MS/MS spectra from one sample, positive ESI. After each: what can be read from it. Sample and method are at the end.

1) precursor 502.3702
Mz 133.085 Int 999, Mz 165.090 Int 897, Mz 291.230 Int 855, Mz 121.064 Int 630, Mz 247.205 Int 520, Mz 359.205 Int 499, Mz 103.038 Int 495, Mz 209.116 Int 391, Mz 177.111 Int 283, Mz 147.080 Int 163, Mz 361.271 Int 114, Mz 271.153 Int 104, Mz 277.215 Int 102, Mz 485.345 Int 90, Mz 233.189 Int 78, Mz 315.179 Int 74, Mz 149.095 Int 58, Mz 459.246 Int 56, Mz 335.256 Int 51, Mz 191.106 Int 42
[M+NH4]+ of C27H48O7; a weak lead is CCCCCCCCCc1ccc(OCCOCCOCCOCCOCCOCCO)cc1 or something close to it. Confidence 0.51. Observed at 16.8 min.
Candidates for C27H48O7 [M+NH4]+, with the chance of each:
- CCCCCCCCCc1ccc(OCCOCCOCCOCCOCCOCCO)cc1 (0.37)
- CCCCCCC(C)(C)c1ccc(OCCOCCOCCOCCOCCOCCO)cc1 (0.29)
- CCC(C)CCC(CC)c1ccc(OCCOCCOCCOCCOCCOCCO)cc1 (0.04)
- something else (0.30)

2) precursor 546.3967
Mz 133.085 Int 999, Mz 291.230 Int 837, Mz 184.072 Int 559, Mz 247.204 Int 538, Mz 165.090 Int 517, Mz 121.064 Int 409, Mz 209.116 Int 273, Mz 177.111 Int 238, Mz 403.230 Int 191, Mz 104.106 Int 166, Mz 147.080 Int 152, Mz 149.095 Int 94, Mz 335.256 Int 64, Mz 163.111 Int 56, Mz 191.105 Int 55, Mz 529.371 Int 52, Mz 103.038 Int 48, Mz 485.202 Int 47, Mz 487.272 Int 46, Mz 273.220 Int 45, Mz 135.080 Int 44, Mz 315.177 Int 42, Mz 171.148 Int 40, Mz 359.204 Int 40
Low-mass fragments fit 163.111 C11H15O+, 149.095 C10H13O+, 133.085 C6H13O3+, 121.064 C8H9O+, 104.106 C5H14NO+. Commonly read as 133.085 (polyethylene glycol unit), 104.106 (choline), though other structures fit. Observed at 16.9 min.

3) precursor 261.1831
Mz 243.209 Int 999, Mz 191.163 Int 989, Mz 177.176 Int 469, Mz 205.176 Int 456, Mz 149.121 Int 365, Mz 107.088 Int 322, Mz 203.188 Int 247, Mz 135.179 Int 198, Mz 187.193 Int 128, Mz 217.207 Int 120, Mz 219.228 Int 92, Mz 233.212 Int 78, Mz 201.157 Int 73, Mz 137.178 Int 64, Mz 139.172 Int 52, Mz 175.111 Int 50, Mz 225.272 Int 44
The ion is C17H25O2+. This scan alone may not settle the call. Much of the strong signal is not assigned to this ion. Observed at 17.0 min.

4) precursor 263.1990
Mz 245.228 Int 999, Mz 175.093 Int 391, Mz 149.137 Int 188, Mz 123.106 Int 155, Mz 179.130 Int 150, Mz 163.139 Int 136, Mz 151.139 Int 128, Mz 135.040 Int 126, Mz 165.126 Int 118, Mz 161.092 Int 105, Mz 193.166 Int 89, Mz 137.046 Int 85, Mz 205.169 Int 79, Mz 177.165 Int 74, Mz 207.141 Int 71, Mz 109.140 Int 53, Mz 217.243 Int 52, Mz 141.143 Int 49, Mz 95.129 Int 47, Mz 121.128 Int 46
The ion is C17H27O2+. This scan alone may not settle the call. Much of the strong signal is not assigned to this ion. Observed at 17.1 min.

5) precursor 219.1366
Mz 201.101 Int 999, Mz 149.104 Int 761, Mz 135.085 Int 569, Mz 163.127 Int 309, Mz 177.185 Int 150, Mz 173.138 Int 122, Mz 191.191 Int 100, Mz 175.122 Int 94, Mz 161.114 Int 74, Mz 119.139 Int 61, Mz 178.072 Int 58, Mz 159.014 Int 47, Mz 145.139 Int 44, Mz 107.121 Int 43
Ion formula probably C14H19O2+. This scan alone may not settle the call. Much of the strong signal is not assigned to this ion. Observed at 17.2 min.

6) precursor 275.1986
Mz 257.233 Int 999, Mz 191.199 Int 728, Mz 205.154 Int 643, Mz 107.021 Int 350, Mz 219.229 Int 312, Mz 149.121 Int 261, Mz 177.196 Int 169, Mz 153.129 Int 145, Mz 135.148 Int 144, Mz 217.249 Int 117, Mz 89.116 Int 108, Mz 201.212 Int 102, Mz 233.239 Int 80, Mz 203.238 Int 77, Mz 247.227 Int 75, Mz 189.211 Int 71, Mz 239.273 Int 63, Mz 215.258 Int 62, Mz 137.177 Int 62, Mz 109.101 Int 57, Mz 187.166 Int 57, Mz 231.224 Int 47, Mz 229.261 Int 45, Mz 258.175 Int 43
The ion is C18H27O2+. This scan alone may not settle the call. Much of the strong signal is not assigned to this ion. Observed at 17.2 min.

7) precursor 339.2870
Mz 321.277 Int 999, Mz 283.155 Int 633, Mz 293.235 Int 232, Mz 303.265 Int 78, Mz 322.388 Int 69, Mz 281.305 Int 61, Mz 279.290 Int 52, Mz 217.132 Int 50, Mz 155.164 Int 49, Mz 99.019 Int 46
Neutral losses: H2O to 321.277. A weak lead: FA 21:2;O, C21H38O3, [M+H]+. Confidence 0.58. Observed at 17.4 min.

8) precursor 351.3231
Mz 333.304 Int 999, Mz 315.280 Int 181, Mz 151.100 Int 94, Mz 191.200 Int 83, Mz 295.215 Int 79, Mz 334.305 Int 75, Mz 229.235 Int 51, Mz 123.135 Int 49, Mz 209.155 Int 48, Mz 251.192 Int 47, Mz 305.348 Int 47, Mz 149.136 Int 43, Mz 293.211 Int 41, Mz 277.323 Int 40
Ion formula probably C23H43O2+. This scan alone may not settle the call. Much of the strong signal is not assigned to this ion. Observed at 17.4 min.

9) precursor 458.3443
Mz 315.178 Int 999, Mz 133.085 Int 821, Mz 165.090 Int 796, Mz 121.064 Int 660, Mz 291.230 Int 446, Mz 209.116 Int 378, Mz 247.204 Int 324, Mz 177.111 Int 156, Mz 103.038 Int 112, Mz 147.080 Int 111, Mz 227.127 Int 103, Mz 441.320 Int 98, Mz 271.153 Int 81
[M+NH4]+ of C25H44O6; a weak lead is CCCCCCC(C)(C)c1ccc(OCCOCCOCCOCCOCCO)cc1 or something close to it. Confidence 0.52. Observed at 17.4 min.
Candidates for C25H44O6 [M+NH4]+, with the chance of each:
- CCCCCCC(C)(C)c1ccc(OCCOCCOCCOCCOCCO)cc1 (0.30)
- CCCCCCCCCc1ccc(OCCOCCOCCOCCOCCO)cc1 (0.11)
- CCCCCC(C)(CC)c1ccc(OCCOCCOCCOCCOCCO)cc1 (0.04)
- CCC(C)CCC(CC)c1ccc(OCCOCCOCCOCCOCCO)cc1 (0.04)
- something else (0.51)

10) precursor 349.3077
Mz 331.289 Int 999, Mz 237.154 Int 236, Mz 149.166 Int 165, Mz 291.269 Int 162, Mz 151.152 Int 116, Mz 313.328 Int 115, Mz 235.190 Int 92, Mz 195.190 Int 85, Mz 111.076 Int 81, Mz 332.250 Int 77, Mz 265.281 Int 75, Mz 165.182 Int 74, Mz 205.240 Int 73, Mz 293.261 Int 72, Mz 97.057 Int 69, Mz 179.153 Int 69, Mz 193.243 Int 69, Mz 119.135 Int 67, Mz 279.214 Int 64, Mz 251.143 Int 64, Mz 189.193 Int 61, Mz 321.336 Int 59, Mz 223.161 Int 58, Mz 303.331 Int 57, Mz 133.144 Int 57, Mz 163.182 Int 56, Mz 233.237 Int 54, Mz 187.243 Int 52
The ion is C23H41O2+. This scan alone may not settle the call. Much of the strong signal is not assigned to this ion. Observed at 17.4 min.

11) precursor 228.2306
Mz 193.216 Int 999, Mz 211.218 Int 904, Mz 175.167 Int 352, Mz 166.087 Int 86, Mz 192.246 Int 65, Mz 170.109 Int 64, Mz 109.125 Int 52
The ion is C14H30NO+. This scan alone may not settle the call. Much of the strong signal is not assigned to this ion. Observed at 17.5 min.

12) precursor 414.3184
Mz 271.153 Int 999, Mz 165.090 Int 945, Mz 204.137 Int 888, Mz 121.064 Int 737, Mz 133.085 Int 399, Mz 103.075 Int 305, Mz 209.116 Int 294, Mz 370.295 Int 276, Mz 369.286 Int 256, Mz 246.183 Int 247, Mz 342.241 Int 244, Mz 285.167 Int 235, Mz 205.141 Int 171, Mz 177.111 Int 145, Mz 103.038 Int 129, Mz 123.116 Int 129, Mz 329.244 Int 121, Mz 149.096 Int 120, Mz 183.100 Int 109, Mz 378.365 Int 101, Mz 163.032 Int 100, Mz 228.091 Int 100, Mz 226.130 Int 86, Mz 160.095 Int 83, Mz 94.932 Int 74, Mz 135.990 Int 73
The ion is C23H44NO5+. This scan alone may not settle the call. Confidence 0.93. Observed at 17.5 min.

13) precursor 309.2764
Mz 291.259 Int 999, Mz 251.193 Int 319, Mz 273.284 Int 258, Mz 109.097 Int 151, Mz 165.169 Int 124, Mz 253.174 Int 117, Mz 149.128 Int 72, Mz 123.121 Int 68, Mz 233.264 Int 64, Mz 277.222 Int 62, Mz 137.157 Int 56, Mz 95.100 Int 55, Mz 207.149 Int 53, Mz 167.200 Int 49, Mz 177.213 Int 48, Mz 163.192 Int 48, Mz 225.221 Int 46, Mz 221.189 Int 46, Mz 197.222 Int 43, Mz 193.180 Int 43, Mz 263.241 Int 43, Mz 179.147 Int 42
Assigned ions: 225.221 C15H29O+, 221.189 C15H25O+. Ion formula probably C20H37O2+. Much of the strong signal is not assigned to this ion. Observed at 17.5 min.

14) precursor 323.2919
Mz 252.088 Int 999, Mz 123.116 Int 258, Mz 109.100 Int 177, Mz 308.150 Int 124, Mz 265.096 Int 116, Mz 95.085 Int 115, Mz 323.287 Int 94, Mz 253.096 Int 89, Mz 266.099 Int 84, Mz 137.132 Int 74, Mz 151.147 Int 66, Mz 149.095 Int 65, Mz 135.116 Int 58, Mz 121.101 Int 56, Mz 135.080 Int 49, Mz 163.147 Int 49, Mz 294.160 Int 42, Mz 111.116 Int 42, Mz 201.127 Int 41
Ion formula probably C21H39O2+. This scan alone may not settle the call. Observed at 17.6 min.

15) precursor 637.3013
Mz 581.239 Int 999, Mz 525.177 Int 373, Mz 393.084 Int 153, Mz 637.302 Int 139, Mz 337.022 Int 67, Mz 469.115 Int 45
Neutral losses: C4H8 to 581.239. Tentative formulas, best first: C29H49O15+, score 0.78. The first would be C29H48O15 as [M+H]+. Observed at 17.6 min.

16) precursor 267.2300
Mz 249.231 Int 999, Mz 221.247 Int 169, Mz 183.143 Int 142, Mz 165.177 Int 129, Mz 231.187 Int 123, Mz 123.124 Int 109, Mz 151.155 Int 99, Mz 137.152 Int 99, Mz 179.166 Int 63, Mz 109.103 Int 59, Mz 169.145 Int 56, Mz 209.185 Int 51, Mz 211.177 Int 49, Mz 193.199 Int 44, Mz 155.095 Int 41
The ion is C17H31O2+. This scan alone may not settle the call. Much of the strong signal is not assigned to this ion. Observed at 17.7 min.

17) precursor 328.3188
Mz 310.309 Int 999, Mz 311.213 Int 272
Neutral losses: H2O to 310.309. Tentative formulas, best first: C20H42NO2+, score 0.95. The first would be C20H41NO2 as [M+H]+. Observed at 17.7 min.

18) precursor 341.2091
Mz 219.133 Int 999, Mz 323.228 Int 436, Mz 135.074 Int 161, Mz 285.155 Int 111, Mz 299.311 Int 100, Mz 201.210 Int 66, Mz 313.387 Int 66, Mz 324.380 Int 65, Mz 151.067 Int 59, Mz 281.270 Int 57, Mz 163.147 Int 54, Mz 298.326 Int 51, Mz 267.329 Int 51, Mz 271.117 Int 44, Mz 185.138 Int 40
The ion is C22H29O3+. This scan alone may not settle the call. Much of the strong signal is not assigned to this ion. Observed at 17.7 min.

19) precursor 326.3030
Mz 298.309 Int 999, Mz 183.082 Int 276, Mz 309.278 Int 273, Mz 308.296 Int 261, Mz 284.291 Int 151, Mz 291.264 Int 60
Neutral losses: NH3 to 309.278, CO to 298.309. Ion C20H40NO2+, likely [M+H]+ of C20H39NO2; structure open. This scan alone may not settle the call. Confidence 0.75. Observed at 17.8 min.

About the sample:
Organism: Homo sapiens
Instrument: LTQ Orbitrap Velos
Preparation in this study: MPLEx chloroform/methanol extraction, lipid (organic) phase analysed by LC-MS/MS on LTQ Orbitrap Velos, HSS T3 column, positive mode.
Study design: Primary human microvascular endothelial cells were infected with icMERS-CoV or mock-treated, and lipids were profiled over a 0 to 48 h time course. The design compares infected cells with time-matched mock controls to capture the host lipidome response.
Extract: MPLEx chloroform phase (lipids)
Material: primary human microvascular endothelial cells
Treatment: mock infection
Time: 24 h
Method: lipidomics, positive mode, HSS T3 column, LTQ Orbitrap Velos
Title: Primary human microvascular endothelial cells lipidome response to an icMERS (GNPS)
